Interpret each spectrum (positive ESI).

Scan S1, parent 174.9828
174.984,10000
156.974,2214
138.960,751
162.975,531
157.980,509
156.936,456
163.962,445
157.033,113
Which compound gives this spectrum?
Likely inorganic or metal-containing ion. Eluted at 3.6 min.

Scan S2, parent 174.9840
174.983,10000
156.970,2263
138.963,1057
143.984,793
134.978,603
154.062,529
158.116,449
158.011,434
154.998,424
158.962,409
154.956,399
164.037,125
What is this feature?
Likely inorganic or metal-containing ion. Eluted at 3.8 min.

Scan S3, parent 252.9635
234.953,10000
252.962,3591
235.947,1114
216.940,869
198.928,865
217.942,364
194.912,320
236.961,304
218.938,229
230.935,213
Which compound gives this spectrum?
Likely inorganic or metal-containing ion. Eluted at 3.8 min.

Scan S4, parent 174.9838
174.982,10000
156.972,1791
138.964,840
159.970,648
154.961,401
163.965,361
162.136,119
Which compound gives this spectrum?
Likely inorganic or metal-containing ion. A better scan would help confirm this. Eluted at 3.8 min.

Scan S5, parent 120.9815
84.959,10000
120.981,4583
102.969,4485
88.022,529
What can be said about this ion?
Reads as calcium adduct ion (CaCH5O4+). A better scan would help confirm this. Eluted at 3.9 min.

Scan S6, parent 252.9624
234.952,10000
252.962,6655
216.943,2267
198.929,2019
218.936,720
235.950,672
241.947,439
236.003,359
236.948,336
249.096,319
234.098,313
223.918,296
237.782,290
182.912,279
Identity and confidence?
Likely inorganic or metal-containing ion. Eluted at 3.8 min.

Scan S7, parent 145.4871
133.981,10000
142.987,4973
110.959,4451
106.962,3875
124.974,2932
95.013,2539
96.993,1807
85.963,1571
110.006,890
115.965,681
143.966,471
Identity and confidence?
Likely inorganic or metal-containing ion. Eluted at 3.8 min.

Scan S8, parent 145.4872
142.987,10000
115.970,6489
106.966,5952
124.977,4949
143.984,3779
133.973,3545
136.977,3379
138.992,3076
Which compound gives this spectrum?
Likely inorganic or metal-containing ion. A better scan would help confirm this. Eluted at 3.8 min.

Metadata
Organism or sample type: Homo sapiens
Acquired on: maXis
Preparation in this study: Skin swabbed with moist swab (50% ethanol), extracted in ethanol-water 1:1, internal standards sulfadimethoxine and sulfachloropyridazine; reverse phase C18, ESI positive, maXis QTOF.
Material: facial skin swab
Method: C18 reverse phase, ESI positive, maXis
Clinical group: healthy
Extract: ethanol-water 1:1
Data set: Shiseido skin samples
